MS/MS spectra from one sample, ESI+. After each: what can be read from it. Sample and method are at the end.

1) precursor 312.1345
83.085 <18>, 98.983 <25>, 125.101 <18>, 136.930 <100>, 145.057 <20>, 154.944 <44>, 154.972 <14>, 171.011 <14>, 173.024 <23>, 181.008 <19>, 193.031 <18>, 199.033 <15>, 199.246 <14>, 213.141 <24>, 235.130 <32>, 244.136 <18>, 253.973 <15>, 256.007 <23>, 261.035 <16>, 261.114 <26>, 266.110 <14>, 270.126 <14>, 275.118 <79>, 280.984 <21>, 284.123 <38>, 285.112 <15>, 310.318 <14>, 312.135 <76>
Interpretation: Tentative composition C17H18N3O3+. Some main peaks are unassigned, so the spectrum may be mixed. Elutes at 4.4 min.

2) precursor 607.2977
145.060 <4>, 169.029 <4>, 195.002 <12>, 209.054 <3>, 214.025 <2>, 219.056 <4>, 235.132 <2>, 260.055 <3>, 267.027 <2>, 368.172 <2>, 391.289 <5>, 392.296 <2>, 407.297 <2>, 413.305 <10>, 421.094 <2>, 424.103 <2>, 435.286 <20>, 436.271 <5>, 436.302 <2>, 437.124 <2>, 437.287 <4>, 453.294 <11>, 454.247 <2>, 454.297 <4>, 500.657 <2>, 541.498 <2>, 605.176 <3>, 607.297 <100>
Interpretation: Tentative composition C25H49N2NaO11P+. This ion alone may not settle the call. Elutes at 4.4 min.
Annotated peaks: 145.060 C5H9N2O3+; 260.055 C13H10NO5+; 392.296 C20H42NO6+; 407.297 C21H43O7+; 436.302 C23H43NNaO5+; 607.297 precursor

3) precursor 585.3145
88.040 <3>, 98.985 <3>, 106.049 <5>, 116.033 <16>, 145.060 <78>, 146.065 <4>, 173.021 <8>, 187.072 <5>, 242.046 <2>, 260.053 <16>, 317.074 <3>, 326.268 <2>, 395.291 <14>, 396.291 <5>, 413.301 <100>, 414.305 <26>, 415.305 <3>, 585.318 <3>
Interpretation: Likely formula C25H49N2O11P ([M+H]+, ion C25H50N2O11P+). Likely class: Carboxylic acids and derivatives. Elutes at 4.4 min.
Annotated peaks: 106.049 C3H8NO3+; 116.033 C4H6NO3+; 145.060 C5H9N2O3+; 173.021 C3H10O6P+; 585.318 precursor
Chance of each structure for C25H49N2O11P [M+H]+: 0.15 CC(C)CCCCCCCCCCCC(O)CC(=O)NCC(=O)NC(COP(=O)(O)OCC(O)CO)C(=O)O (in silico); 0.85 none of these

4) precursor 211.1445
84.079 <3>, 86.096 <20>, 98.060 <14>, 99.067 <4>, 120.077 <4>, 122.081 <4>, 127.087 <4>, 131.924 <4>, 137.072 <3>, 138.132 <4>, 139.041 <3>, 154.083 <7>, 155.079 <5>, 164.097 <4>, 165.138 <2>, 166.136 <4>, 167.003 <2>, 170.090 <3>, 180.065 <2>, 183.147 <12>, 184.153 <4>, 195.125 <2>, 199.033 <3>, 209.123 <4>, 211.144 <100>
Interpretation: Ion formula C11H19N2O2+; adduct and structure open. Elutes at 4.4 min.

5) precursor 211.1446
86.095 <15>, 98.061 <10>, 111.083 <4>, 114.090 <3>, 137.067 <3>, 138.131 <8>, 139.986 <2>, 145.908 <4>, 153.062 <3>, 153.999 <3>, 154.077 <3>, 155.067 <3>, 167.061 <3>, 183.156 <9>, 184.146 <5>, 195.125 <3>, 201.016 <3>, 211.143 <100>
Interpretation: Likely formula C11H18N2O2 ([M+H]+, ion C11H19N2O2+). Elutes at 4.4 min.

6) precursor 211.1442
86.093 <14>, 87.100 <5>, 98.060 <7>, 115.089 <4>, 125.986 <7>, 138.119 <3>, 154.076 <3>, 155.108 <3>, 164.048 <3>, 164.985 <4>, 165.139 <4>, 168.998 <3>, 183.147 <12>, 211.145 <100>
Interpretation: Likely formula C11H18N2O2 ([M+H]+, ion C11H19N2O2+). Elutes at 4.5 min.

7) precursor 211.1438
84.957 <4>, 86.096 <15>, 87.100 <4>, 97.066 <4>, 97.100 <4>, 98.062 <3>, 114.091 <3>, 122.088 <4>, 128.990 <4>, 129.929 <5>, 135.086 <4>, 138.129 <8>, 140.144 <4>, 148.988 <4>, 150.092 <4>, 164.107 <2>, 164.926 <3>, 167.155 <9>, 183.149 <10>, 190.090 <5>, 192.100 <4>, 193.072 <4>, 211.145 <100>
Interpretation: Likely formula C11H18N2O2 ([M+H]+, ion C11H19N2O2+). Elutes at 4.5 min.

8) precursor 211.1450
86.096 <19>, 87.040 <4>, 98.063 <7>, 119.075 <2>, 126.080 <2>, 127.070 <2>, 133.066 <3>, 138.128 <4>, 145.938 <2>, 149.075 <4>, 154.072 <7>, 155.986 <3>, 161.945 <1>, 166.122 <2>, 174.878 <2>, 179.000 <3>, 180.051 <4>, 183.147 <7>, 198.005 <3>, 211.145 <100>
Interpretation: Likely formula C11H18N2O2 ([M+H]+, ion C11H19N2O2+). Likely class: Carboxylic acids and derivatives. Elutes at 4.6 min.
Annotated peaks: 86.096 C5H12N+; 138.128 C9H16N+ loss of C2H3NO2; 154.072 C7H10N2O2+•; 166.122 C10H16NO+ loss of CH3NO; 183.147 C10H19N2O+ loss of CO; 211.145 precursor
Chance of each structure for C11H18N2O2 [M+H]+: 0.21 Cyclo(proline-leucine), CC(C)CC1NC(=O)C2CCCN2C1=O; 0.05 CCCCC1NC(=O)C2CCCN2C1=O; 0.74 none of these

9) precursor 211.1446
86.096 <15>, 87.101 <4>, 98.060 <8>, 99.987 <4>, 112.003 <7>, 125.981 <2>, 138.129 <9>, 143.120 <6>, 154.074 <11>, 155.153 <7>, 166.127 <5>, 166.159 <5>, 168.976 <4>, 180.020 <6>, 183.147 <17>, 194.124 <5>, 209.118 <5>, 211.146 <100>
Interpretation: Low-mass fragments fit 155.153 C9H19N2+, 86.096 C5H12N+. Possible markers: 86.096 (leucine or isoleucine immonium). Formula candidates: C11H19N2O2+ (score 0.31, explains 38%). Elutes at 4.6 min.

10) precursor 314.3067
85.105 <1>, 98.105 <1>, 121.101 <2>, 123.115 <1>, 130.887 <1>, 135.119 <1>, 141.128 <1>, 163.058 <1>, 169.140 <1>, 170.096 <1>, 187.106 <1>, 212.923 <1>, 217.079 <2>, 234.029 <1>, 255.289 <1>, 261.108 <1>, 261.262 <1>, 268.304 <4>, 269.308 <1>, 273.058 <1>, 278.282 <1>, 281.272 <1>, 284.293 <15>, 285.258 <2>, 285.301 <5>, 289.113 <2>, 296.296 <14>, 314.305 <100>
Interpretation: Likely formula C19H39NO2 ([M+H]+, ion C19H40NO2+). Elutes at 4.6 min.
Annotated peaks: 121.101 C9H13+; 141.128 C9H17O+; 278.282 C19H36N+ loss of 2 H2O; 284.293 C18H38NO+ loss of CH2O; 296.296 C19H38NO+ loss of H2O; 314.305 precursor

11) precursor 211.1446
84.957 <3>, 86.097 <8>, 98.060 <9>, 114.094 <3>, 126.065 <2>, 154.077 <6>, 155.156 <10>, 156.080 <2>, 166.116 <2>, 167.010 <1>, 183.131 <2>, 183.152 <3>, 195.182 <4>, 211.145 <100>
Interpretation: Ion formula C11H19N2O2+; adduct and structure open. Elutes at 4.6 min.

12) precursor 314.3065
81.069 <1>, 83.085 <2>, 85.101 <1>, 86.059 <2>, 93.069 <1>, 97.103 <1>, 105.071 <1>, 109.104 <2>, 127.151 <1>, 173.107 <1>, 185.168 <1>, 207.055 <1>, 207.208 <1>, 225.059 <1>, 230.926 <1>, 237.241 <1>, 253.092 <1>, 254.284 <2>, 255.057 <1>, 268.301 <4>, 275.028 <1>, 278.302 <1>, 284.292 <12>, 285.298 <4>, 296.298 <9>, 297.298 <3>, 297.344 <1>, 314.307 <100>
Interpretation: Likely formula C19H39NO2 ([M+H]+, ion C19H40NO2+). A better scan would help confirm this. Elutes at 4.6 min.
Annotated peaks: 81.069 C6H9+; 83.085 C6H11+; 85.101 C6H13+; 86.059 C4H8NO+; 93.069 C7H9+; 105.071 C8H9+; 254.284 C17H36N+ loss of C2H4O2; 268.301 C18H38N+ loss of CH2O2; 284.292 C18H38NO+ loss of CH2O; 314.307 precursor

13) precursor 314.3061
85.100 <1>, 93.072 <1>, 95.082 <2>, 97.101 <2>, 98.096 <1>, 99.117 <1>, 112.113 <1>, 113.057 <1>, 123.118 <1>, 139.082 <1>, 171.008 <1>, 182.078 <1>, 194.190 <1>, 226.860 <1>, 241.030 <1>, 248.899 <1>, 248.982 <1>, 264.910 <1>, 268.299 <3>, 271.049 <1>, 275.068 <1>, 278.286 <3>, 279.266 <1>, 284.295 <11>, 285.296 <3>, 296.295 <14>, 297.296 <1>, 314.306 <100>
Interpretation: Likely formula C19H39NO2 ([M+H]+, ion C19H40NO2+). Elutes at 4.6 min.
Annotated peaks: 85.100 C6H13+; 97.101 C7H13+; 98.096 C6H12N+; 99.117 C7H15+; 123.118 C9H15+; 268.299 C18H38N+ loss of CH2O2; 279.266 C19H35O+ loss of H2O + NH3; 284.295 C18H38NO+ loss of CH2O; 296.295 C19H38NO+ loss of H2O; 314.306 precursor

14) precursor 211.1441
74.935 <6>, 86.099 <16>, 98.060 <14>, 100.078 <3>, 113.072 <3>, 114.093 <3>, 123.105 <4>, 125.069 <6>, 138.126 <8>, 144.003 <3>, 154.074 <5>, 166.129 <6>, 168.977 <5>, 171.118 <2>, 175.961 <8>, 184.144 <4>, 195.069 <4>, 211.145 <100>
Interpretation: Likely formula C11H18N2O2 ([M+H]+, ion C11H19N2O2+). Elutes at 4.6 min.

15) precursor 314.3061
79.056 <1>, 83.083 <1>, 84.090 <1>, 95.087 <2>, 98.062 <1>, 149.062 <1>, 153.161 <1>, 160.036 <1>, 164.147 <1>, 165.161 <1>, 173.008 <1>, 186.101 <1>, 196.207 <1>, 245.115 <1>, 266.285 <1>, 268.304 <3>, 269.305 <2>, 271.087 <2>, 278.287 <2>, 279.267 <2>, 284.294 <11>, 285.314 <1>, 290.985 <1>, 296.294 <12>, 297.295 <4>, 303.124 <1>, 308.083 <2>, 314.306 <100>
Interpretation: Likely formula C19H39NO2 ([M+H]+, ion C19H40NO2+). Elutes at 4.6 min.
Annotated peaks: 196.207 C13H26N+; 266.285 C18H36N+ loss of CH4O2; 279.267 C19H35O+ loss of H2O + NH3; 284.294 C18H38NO+ loss of CH2O; 296.294 C19H38NO+ loss of H2O; 314.306 precursor

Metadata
Source given for the study: Homo sapiens
Mass spectrometer: maXis
Material: culture supernatant
Medium: tryptic soy broth
Method: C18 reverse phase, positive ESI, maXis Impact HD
Extract: SPE, 100% methanol elution
Setting: anaerobic
Dataset: HMP cultures full set
Tags: bacteria, cultures, gut
Accession: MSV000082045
